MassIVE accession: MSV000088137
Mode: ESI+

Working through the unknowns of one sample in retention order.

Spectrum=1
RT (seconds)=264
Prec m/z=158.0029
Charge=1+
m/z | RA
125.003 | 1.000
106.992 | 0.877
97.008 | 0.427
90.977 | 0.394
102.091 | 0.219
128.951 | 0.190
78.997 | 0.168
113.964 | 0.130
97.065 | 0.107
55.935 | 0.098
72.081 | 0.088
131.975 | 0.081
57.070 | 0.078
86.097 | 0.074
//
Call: No formula scored well. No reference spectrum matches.

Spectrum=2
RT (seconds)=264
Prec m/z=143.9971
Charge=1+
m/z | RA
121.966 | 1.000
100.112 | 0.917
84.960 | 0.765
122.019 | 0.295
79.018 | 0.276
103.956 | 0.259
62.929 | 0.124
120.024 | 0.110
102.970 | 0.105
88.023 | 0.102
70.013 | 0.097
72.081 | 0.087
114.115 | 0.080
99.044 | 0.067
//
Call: Small ions: 79.018 C5H3O+. No formula scored well. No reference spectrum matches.

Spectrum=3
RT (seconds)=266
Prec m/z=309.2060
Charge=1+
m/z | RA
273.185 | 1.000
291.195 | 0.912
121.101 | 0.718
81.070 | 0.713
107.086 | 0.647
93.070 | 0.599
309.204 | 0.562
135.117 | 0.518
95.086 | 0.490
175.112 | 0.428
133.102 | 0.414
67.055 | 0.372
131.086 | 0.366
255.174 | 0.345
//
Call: Mass differences fit H2O to 291.195, 2 H2O to 273.185, 3 H2O to 255.174. Small ions: 135.117 C10H15+, 133.102 C10H13+, 131.086 C10H11+, 121.101 C9H13+, 107.086 C8H11+, 95.086 C7H11+, 93.070 C7H9+, 81.070 C6H9+, 67.055 C5H7+. No formula scored well. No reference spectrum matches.

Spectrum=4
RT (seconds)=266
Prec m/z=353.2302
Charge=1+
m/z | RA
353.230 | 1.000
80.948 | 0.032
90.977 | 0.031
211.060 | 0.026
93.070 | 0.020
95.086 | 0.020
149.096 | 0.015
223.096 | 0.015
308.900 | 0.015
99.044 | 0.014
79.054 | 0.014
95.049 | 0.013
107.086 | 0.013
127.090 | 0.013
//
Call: Tentative composition C18H34NaO5+. A better scan would help confirm this.

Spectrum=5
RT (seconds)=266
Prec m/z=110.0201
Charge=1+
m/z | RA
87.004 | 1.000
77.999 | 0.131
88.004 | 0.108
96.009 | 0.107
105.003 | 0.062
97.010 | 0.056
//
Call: Likely magnesium adduct ion: MgC2H4N3O+. A better scan would help confirm this. (p = 0.89)

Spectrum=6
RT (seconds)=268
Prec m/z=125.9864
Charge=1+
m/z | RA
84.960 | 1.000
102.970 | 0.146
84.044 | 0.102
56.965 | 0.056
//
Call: Likely calcium adduct ion: CaC3H4NO2+. (p = 0.65)

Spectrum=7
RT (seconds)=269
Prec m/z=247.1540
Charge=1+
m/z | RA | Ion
89.023 | 1.000 | C3H5O3+
124.087 | 0.383 | 
71.013 | 0.241 | C3H3O2+
57.070 | 0.188 | C4H9+
145.086 | 0.085 | C7H13O3+
//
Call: [M+H]+ of C12H22O5; best candidate, uncertain: dibutyl (s)-malate, CCCCOC(=O)CC(O)C(=O)OCCCC. Class: Hydroxy acids and derivatives. (p = 0.67).
Chance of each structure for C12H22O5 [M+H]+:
- dibutyl (s)-malate, CCCCOC(=O)CC(O)C(=O)OCCCC (0.67)
- something else (0.33)

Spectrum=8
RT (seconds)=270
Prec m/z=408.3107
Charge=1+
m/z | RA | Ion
355.263 | 1.000 | C24H35O2+
373.274 | 0.914 | C24H37O3+
327.268 | 0.683 | C23H35O+
309.258 | 0.538 | C23H33+
337.252 | 0.370 | C24H33O+
356.266 | 0.300 | 
374.277 | 0.252 | 
215.179 | 0.243 | C16H23+
147.117 | 0.234 | C11H15+
161.133 | 0.228 | C12H17+
391.284 | 0.211 | C24H39O4+
328.272 | 0.172 | 
310.261 | 0.140 | 
201.164 | 0.138 | C15H21+
//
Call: [M+NH4]+ of C24H38O4; best candidate, uncertain: 12-Ketolithocholic acid, CC(CCC(=O)O)C1CCC2C3CCC4CC(O)CCC4(C)C3CC(=O)C12C. (p = 0.56).
Chance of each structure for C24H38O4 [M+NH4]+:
- 12-Ketolithocholic acid, CC(CCC(=O)O)C1CCC2C3CCC4CC(O)CCC4(C)C3CC(=O)C12C (0.56)
- 7beta-Hydroxy-12-oxo-5beta-cholan-24-oic Acid, CC(CCC(=O)O)C1CCC2C3C(O)CC4CCCCC4(C)C3CC(=O)C12C (0.07)
- 3a,7k-chenodeoxy-cholic-acid, CC(CCC(=O)O)C1CCC2C3C(=O)CC4CC(O)CCC4(C)C3CCC12C (0.06)
- something else (0.31)

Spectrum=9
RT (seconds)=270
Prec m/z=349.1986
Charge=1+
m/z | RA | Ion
349.198 | 1.000 | C18H30NaO5+ precursor
279.232 | 0.376 | 
81.070 | 0.316 | C6H9+
95.085 | 0.277 | C7H11+
71.086 | 0.217 | C5H11+
67.055 | 0.207 | C5H7+
125.096 | 0.186 | C8H13O+
97.101 | 0.186 | C7H13+
107.086 | 0.167 | C8H11+
121.101 | 0.161 | C9H13+
69.070 | 0.160 | C5H9+
83.086 | 0.148 | C6H11+
291.118 | 0.144 | 
93.070 | 0.142 | C7H9+
//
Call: Tentative composition C18H30NaO5+. (p = 0.57)

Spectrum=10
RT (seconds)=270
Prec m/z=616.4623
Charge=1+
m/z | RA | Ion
59.050 | 1.000 | C3H7O+
117.091 | 0.262 | C6H13O2+
89.060 | 0.208 | C4H9O2+
133.086 | 0.105 | C6H13O3+
73.029 | 0.086 | C3H5O2+
57.034 | 0.083 | C3H5O+
175.133 | 0.077 | C9H19O3+
87.044 | 0.057 | C4H7O2+
102.068 | 0.048 | 
115.076 | 0.046 | C6H11O2+
//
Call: Likely PPG (10), CC(O)COC(C)COC(C)COC(C)COC(C)COC(C)COC(C)COC(C)COC(C)COC(C)CO (C30H62O11, [M+NH4]+). Class: Organooxygen compounds. (p = 0.77).
Chance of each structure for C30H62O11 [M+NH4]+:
- PPG (10), CC(O)COC(C)COC(C)COC(C)COC(C)COC(C)COC(C)COC(C)COC(C)COC(C)CO (0.77)
- CC(O)COC(C)COC(C)COC(C)COC(C)COCC(C)OCC(C)OCC(C)OCC(C)OCC(C)O (0.06)
- something else (0.17)

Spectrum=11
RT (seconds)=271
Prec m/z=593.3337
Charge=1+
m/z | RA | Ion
180.102 | 1.000 | C10H14NO2+
303.170 | 0.307 | C17H23N2O3+
89.060 | 0.248 | 
73.029 | 0.170 | C3H5O2+
133.086 | 0.104 | 
124.076 | 0.093 | C7H10NO+
181.105 | 0.081 | 
87.044 | 0.072 | C4H7O2+
227.128 | 0.065 | C12H19O4+
343.166 | 0.056 | C19H23N2O4+
80.054 | 0.054 | 
304.173 | 0.050 | 
58.042 | 0.048 | 
177.112 | 0.046 | 
//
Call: Tentative composition C33H45N4O6+. This spectrum alone may not be enough to confirm it. (p = 0.55).
Chance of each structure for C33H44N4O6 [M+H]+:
- Urobilinogen, CCC1=C(C)C(Cc2[nH]c(Cc3[nH]c(CC4NC(=O)C(C)=C4CC)c(C)c3CCC(=O)O)c(CCC(=O)O)c2C)NC1=O (0.21)
- something else (0.79)

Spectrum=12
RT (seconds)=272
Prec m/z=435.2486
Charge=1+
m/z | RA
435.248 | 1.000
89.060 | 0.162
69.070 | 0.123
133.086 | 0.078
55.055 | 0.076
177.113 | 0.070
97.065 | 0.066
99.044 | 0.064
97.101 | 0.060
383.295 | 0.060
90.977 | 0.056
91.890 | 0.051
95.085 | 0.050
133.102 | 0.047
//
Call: Small ions: 133.102 C10H13+, 133.086 C6H13O3+, 99.044 C5H7O2+, 97.101 C7H13+, 97.065 C6H9O+, 95.085 C7H11+, 89.060 C4H9O2+, 69.070 C5H9+, 55.055 C4H7+. Candidate ion formulas, none certain: C23H35N2O6+ (score 0.28, explains 69%). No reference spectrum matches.

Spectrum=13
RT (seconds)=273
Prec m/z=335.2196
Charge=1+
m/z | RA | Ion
335.219 | 1.000 | C18H32NaO4+ precursor
173.117 | 0.229 | C9H17O3+
155.107 | 0.180 | C9H15O2+
90.977 | 0.159 | 
109.101 | 0.127 | C8H13+
99.044 | 0.091 | C5H7O2+
81.070 | 0.089 | C6H9+
95.086 | 0.076 | C7H11+
97.065 | 0.076 | C6H9O+
123.081 | 0.072 | C8H11O+
288.178 | 0.069 | 
111.044 | 0.061 | C6H7O2+
253.107 | 0.060 | 
67.054 | 0.060 | C5H7+
//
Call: Tentative composition C18H32NaO4+. A better scan would help confirm this. (p = 0.69)

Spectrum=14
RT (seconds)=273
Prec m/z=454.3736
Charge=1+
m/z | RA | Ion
89.060 | 1.000 | C4H9O2+
69.070 | 0.618 | C5H9+
133.086 | 0.467 | C6H13O3+
111.117 | 0.317 | C8H15+
83.086 | 0.308 | C6H11+
97.101 | 0.278 | C7H13+
57.070 | 0.254 | C4H9+
413.267 | 0.216 | 
239.149 | 0.216 | C10H23O6+
95.086 | 0.164 | C7H11+
177.112 | 0.155 | C8H17O4+
71.086 | 0.127 | C5H11+
125.133 | 0.109 | C9H17+
85.101 | 0.107 | C6H13+
//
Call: Ion C23H52NO7+, likely [M+NH4]+ of C23H48O7; structure open. (p = 0.81)

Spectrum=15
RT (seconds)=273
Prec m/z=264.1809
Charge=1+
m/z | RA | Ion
89.023 | 1.000 | C3H5O3+
135.081 | 0.273 | C9H11O+
71.013 | 0.171 | C3H3O2+
128.954 | 0.168 | 
95.086 | 0.165 | C7H11+
145.086 | 0.139 | C7H13O3+
67.055 | 0.128 | C5H7+
154.123 | 0.128 | C9H16NO+
81.070 | 0.121 | C6H9+
123.117 | 0.109 | C9H15+
93.070 | 0.105 | C7H9+
57.070 | 0.100 | C4H9+
91.889 | 0.090 | 
107.086 | 0.088 | C8H11+
//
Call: [M+NH4]+ of C12H22O5; best candidate, uncertain: dibutyl (s)-malate, CCCCOC(=O)CC(O)C(=O)OCCCC. A better scan would help confirm this. (p = 0.64).
Chance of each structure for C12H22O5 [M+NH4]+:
- dibutyl (s)-malate, CCCCOC(=O)CC(O)C(=O)OCCCC (0.64)
- something else (0.36)

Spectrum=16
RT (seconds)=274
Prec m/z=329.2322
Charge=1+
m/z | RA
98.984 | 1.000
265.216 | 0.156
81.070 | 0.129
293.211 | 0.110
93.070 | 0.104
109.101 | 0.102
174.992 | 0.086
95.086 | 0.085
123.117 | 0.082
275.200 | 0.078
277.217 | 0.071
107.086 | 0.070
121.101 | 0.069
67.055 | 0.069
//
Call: Tentative composition C18H33O5+. Some main peaks are unassigned, so the spectrum may be mixed.

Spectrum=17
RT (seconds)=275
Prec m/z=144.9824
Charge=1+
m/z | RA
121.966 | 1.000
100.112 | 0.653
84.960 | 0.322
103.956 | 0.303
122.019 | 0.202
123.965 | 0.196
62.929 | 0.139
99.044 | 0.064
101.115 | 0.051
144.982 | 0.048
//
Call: Likely inorganic or metal-containing ion. A better scan would help confirm this. (p = 0.78)

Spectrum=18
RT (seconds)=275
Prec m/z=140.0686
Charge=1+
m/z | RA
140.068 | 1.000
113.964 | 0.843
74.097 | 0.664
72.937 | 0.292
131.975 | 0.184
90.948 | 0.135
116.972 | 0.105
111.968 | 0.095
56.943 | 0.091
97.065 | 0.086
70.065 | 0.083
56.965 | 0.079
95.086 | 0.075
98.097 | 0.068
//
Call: Small ions: 70.065 C4H8N+. No formula scored well. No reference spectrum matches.

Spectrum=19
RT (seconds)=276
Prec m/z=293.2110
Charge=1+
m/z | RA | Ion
90.977 | 1.000 | 
154.123 | 0.609 | 
158.964 | 0.310 | 
81.070 | 0.309 | C6H9+
139.112 | 0.267 | C9H15O+
95.086 | 0.240 | C7H11+
151.112 | 0.230 | C10H15O+
133.101 | 0.207 | C10H13+
275.201 | 0.205 | C18H27O2+
79.054 | 0.188 | C6H7+
67.055 | 0.183 | C5H7+
121.101 | 0.176 | C9H13+
274.180 | 0.170 | 
293.211 | 0.167 | C18H29O3+ precursor
//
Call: Composition C18H29O3+; not identified further. (p = 0.98)

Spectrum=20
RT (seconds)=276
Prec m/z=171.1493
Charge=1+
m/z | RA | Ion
100.112 | 1.000 | C6H14N+
171.149 | 0.318 | C9H19N2O+ precursor
89.071 | 0.242 | C3H9N2O+
88.953 | 0.218 | 
150.014 | 0.200 | 
72.045 | 0.151 | C3H6NO+
122.019 | 0.119 | 
142.147 | 0.106 | 
83.086 | 0.100 | C6H11+
111.081 | 0.077 | C7H11O+
148.977 | 0.066 | 
128.144 | 0.065 | C8H18N+
132.004 | 0.060 | 
72.081 | 0.053 | C4H10N+
//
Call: Ion C9H19N2O+, likely [M+H]+ of C9H18N2O; structure open. (p = 0.85)

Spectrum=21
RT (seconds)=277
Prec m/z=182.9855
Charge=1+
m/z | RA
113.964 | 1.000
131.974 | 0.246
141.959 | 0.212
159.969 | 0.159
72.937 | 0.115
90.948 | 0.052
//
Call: Likely inorganic or metal-containing ion. (p = 0.80)

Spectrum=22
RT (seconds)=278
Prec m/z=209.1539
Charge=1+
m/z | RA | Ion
209.154 | 1.000 | C13H21O2+ precursor
149.060 | 0.818 | 
153.127 | 0.471 | C10H17O+
105.034 | 0.431 | C7H5O+
125.096 | 0.280 | C8H13O+
135.117 | 0.272 | C10H15+
95.086 | 0.228 | C7H11+
107.086 | 0.168 | C8H11+
109.101 | 0.162 | C8H13+
83.086 | 0.161 | C6H11+
57.070 | 0.139 | C4H9+
121.101 | 0.126 | C9H13+
111.081 | 0.114 | C7H11O+
85.101 | 0.106 | C6H13+
//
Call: Tentative composition C13H21O2+. (p = 0.67)

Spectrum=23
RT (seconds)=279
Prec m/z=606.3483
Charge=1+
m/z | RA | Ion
227.128 | 1.000 | C12H19O4+
125.096 | 0.533 | C8H13O+
89.060 | 0.377 | C4H9O2+
97.101 | 0.346 | C7H13+
213.112 | 0.346 | C11H17O4+
83.086 | 0.297 | C6H11+
401.218 | 0.280 | C20H33O8+
189.112 | 0.247 | C9H17O4+
415.233 | 0.222 | C21H35O8+
383.206 | 0.217 | C20H31O7+
175.097 | 0.193 | C8H15O4+
73.029 | 0.181 | C3H5O2+
157.086 | 0.147 | C8H13O3+
228.131 | 0.140 | 
//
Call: Tentative composition C29H52NO12+.

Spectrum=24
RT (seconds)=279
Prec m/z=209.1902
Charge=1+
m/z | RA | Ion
209.190 | 1.000 | C14H25O+ precursor
149.060 | 0.876 | 
153.127 | 0.541 | C10H17O+
105.034 | 0.450 | 
125.096 | 0.396 | C8H13O+
95.086 | 0.305 | C7H11+
135.117 | 0.284 | C10H15+
107.086 | 0.223 | C8H11+
83.086 | 0.219 | C6H11+
57.070 | 0.201 | C4H9+
85.101 | 0.195 | C6H13+
109.101 | 0.172 | C8H13+
121.101 | 0.146 | C9H13+
81.070 | 0.116 | C6H9+
//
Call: Composition C14H25O+; not identified further. (p = 1.00).
Chance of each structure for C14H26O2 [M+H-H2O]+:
- 2,4,7,9-Tetramethyl-5-decyne-4,7-diol, CC(C)CC(C)(O)C#CC(C)(O)CC(C)C (0.30)
- something else (0.70)

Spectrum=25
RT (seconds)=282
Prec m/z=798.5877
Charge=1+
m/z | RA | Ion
391.284 | 1.000 | C24H39O4+
309.258 | 0.703 | C23H33+
373.274 | 0.702 | C24H37O3+
355.263 | 0.547 | C24H35O2+
392.287 | 0.229 | 
337.253 | 0.199 | C24H33O+
145.101 | 0.194 | C11H13+
310.261 | 0.185 | 
374.277 | 0.183 | 
356.267 | 0.133 | 
215.180 | 0.072 | C16H23+
149.133 | 0.051 | C11H17+
319.242 | 0.047 | C24H31+
245.153 | 0.045 | C16H21O2+
//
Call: [2M+NH4]+ of C24H38O4; probably 12-Ketolithocholic acid, CC(CCC(=O)O)C1CCC2C3CCC4CC(O)CCC4(C)C3CC(=O)C12C or a near isomer. Another ion of the same compound would help confirm this. (p = 0.77)

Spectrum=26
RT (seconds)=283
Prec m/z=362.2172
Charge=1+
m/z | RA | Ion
229.144 | 1.000 | C12H21O4+
90.977 | 0.392 | 
147.117 | 0.382 | C11H15+
251.032 | 0.299 | 
125.060 | 0.268 | C7H9O2+
165.128 | 0.265 | C11H17O+
97.065 | 0.207 | C6H9O+
81.070 | 0.199 | C6H9+
99.044 | 0.191 | C5H7O2+
158.964 | 0.170 | 
101.060 | 0.153 | C5H9O2+
109.101 | 0.151 | C8H13+
93.070 | 0.142 | C7H9+
175.112 | 0.135 | C12H15O+
//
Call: Ion C17H32NO7+, likely [M+NH4]+ of C17H28O7; structure open. (p = 0.89)

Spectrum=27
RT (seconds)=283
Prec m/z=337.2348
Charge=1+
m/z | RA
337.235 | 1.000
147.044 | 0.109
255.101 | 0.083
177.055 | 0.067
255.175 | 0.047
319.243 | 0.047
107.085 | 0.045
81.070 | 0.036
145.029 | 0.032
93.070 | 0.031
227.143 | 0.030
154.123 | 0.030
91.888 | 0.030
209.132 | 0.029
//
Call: Tentative composition C18H34NaO4+. A better scan would help confirm this.

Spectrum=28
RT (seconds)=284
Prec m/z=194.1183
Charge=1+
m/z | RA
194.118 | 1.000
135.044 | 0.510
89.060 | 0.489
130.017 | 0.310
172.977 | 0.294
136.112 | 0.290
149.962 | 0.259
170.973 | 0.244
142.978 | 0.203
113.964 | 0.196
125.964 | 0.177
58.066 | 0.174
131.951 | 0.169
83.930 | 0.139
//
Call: Tentative composition C11H16NO2+. A better scan would help confirm this.

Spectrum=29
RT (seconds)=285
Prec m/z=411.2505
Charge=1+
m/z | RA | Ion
411.250 | 1.000 | C24H36NaO4+ precursor
180.990 | 0.419 | 
237.052 | 0.060 | 
152.995 | 0.045 | 
162.979 | 0.040 | 
255.063 | 0.035 | C13H12NaO4+
293.115 | 0.024 | 
311.126 | 0.022 | C17H20NaO4+
89.060 | 0.020 | 
367.186 | 0.020 | 
//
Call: Ion C24H36NaO4+, likely [M+Na]+ of C24H36O4; structure open. Class: Steroids and steroid derivatives. Another ion of the same compound would help confirm this. (p = 0.82)
